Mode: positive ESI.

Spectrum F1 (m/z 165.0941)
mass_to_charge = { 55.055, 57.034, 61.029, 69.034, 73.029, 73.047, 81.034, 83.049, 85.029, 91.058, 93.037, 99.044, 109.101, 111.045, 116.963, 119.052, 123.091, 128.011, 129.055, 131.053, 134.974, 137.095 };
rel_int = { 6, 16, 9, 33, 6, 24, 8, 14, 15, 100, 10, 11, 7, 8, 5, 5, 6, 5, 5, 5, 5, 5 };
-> By mass alone: 61.029 C2H5O2+. Candidate ion formulas, none certain: C7H17O2S+ 0.33. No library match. RT 17.4 min.

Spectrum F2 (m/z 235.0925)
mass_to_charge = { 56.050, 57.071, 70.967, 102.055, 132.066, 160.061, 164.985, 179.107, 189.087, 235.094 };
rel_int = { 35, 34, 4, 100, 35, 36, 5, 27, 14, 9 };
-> Tentatively Ethylenediaminetriacetic acid, O=C(O)CNCCN(CC(=O)O)CC(=O)O (C8H14N2O6, [M+H]+). Class: Carboxylic acids and derivatives. Estimated probability 0.68. RT 17.4 min.
Chance of each structure for C8H14N2O6 [M+H]+: Ethylenediaminetriacetic acid, O=C(O)CNCCN(CC(=O)O)CC(=O)O, p=0.68; something else, p=0.32
Fragment ions: 235.094 C8H15N2O6+ (precursor); 189.087 C7H13N2O4+ loss of CH2O2; 160.061 C6H10NO4+ loss of C2H5NO2; 102.055 C4H8NO2+; 57.071 C4H9+; 56.050 C3H6N+

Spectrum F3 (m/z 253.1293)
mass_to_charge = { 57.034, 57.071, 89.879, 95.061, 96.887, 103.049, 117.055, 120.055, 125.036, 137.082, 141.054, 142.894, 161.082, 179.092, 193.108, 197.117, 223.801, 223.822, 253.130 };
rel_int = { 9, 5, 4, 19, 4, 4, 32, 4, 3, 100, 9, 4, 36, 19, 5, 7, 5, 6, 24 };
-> Tentative composition C11H17N4O3+. Estimated probability 0.59. RT 16.9 min.
Fragment ions: 253.130 C11H17N4O3+ (precursor); 193.108 C9H13N4O+ loss of C2H4O2; 179.092 C8H11N4O+ loss of C3H6O2; 161.082 C8H9N4+ loss of C3H8O3; 141.054 C7H9O3+; 137.082 C6H9N4+; 120.055 C6H6N3+; 117.055 C5H9O3+; 95.061 C5H7N2+; 57.071 C4H9+; 57.034 C3H5O+

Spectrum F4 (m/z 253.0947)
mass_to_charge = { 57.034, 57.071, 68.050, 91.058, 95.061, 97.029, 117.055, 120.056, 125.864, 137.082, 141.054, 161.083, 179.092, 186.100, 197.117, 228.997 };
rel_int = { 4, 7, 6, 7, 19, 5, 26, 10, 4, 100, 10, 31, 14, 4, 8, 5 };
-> By mass alone: 137.082 C6H9N4+, 120.056 C6H6N3+, 117.055 C5H9O3+, 97.029 C5H5O2+, 95.061 C5H7N2+, 57.071 C4H9+. Formula: undetermined. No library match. RT 16.6 min.

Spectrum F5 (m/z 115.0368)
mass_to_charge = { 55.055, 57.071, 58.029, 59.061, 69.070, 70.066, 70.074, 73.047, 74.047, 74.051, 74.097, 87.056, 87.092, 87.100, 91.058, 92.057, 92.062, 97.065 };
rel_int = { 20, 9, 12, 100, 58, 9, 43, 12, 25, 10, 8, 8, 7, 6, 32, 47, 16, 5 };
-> By mass alone: 58.029 C2H4NO+. Formula: undetermined. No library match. RT 16.6 min.

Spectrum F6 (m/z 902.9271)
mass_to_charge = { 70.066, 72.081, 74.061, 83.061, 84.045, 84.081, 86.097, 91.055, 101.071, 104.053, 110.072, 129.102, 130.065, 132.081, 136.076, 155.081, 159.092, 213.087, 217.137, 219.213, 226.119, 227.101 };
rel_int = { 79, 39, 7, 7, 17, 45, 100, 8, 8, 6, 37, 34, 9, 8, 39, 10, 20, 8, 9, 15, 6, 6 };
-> By mass alone: 110.072 C5H8N3+, 101.071 C4H9N2O+, 91.055 C7H7+, 86.097 C5H12N+, 84.081 C5H10N+, 84.045 C4H6NO+, 83.061 C4H7N2+, 74.061 C3H8NO+, 72.081 C4H10N+, 70.066 C4H8N+. Often a marker: 110.072 (histidine immonium), 86.097 (leucine or isoleucine immonium), 84.081 (lysine or pipecolate immonium); isomers are possible. Formula: undetermined. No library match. RT 17.5 min.

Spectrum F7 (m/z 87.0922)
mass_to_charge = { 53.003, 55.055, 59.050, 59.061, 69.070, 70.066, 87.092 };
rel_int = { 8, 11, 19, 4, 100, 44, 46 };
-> Ion C4H11N2+, likely [M+H]+ of C4H10N2; structure open. RT 16.6 min.

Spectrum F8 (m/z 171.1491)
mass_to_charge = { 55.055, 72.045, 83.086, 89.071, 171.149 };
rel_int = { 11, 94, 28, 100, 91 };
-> Ion C9H19N2O+, likely [M+H]+ of C9H18N2O; structure open. Estimated probability 0.90. RT 16.7 min.
Chance of each structure for C9H18N2O [M+H]+: 3-Cyclohexyl-1,1-dimethylurea, CN(C)C(=O)NC1CCCCC1, p=0.28; something else, p=0.72
Fragment ions: 171.149 C9H19N2O+ (precursor); 89.071 C3H9N2O+ loss of C6H10; 83.086 C6H11+ loss of C3H8N2O; 72.045 C3H6NO+ loss of C6H13N; 55.055 C4H7+

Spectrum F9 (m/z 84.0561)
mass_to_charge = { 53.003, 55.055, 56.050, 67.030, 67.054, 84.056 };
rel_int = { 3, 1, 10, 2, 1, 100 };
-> Tentative composition C3H6N3+. RT 16.5 min.

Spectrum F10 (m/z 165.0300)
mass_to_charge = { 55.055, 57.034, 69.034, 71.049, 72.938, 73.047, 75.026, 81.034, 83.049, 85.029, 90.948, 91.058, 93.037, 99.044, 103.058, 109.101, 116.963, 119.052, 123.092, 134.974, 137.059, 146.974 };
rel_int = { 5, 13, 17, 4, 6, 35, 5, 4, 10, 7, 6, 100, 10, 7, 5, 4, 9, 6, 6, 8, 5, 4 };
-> By mass alone: 85.029 C4H5O2+, 83.049 C5H7O+, 69.034 C4H5O+, 57.034 C3H5O+. Formula: undetermined. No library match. RT 16.4 min.

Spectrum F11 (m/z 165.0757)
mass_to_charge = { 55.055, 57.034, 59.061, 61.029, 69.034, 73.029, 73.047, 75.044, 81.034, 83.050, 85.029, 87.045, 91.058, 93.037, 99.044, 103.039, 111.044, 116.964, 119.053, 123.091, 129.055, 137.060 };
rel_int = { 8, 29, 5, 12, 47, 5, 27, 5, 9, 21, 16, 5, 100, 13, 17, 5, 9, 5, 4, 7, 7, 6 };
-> Ion C6H13O5+, likely [M+H]+ of C6H12O5; structure open. Estimated probability 0.95. RT 16.8 min.
Chance of each structure for C6H12O5 [M+H]+: 2-deoxyglucose, O=CCC(O)C(O)C(O)CO, p=0.10; 2-[(1R)-1,2-dihydroxyethyl]oxolane-3,4-diol, OCC(O)C1OCC(O)C1O, p=0.10; 1,5-anhydro-glucitol, OCC1OCC(O)C(O)C1O, p=0.09; OCC(O)C1OC(CO)C1O, p=0.07; Arabino-2-deoxyhexose, OCC1OC(O)CC(O)C1O, p=0.07; something else, p=0.57
Fragment ions: 129.055 C6H9O3+ loss of 2 H2O; 111.044 C6H7O2+ loss of 3 H2O; 103.039 C4H7O3+ loss of C2H6O2; 99.044 C5H7O2+ loss of CH6O3; 87.045 C4H7O2+ loss of C2H6O3; 85.029 C4H5O2+ loss of C2H8O3; 83.050 C5H7O+ loss of CH6O4; 81.034 C5H5O+ loss of CH8O4; 75.044 C3H7O2+ loss of C3H6O3; 73.029 C3H5O2+ loss of C3H8O3; 69.034 C4H5O+ loss of C2H8O4; 61.029 C2H5O2+; 57.034 C3H5O+; 55.055 C4H7+

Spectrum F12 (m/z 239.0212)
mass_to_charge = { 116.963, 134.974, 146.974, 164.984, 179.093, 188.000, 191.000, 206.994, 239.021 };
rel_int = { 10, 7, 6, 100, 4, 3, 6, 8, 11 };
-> Likely iron adduct ion: FeC6H15O6+. Estimated probability 0.93. RT 17.5 min.

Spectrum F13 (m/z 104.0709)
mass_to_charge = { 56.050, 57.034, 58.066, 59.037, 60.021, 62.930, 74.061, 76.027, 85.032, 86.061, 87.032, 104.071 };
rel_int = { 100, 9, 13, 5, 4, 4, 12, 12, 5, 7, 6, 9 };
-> Ion C4H10NO2+, likely [M+H]+ of C4H9NO2; structure open. Estimated probability 0.86. RT 16.8 min.
Fragment ions: 104.071 C4H10NO2+ (precursor); 86.061 C4H8NO+ loss of H2O; 74.061 C3H8NO+ loss of CH2O; 58.066 C3H8N+ loss of CH2O2; 57.034 C3H5O+ loss of CH5NO; 56.050 C3H6N+ loss of CH4O2

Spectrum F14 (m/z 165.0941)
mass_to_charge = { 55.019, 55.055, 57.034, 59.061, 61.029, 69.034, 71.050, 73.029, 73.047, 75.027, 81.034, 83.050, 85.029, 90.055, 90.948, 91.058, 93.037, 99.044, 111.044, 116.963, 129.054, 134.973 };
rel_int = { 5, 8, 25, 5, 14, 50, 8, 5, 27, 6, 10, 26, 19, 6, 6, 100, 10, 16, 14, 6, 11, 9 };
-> By mass alone: 61.029 C2H5O2+. Candidate ion formulas, none certain: C7H17O2S+ 0.44. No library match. RT 16.8 min.

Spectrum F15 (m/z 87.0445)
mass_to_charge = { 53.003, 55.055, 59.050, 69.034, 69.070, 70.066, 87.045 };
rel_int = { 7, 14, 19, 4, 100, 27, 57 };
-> Precursor loses CO to 59.050. By mass alone: 59.050 C3H7O+, 55.055 C4H7+. Formula: undetermined. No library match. RT 16.7 min.

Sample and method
Mass spectrometer: Q Exactive HF
Study design: Native and non-targeted metabolomics of cell extracts from Synechococcus elongatus PCC 7942 and Escherichia coli, wild type versus a deletion of the cutA gene, extracted with 20% or 80% methanol. Media (BG11, LB) are included as controls.
This injection: run type: blank
Study: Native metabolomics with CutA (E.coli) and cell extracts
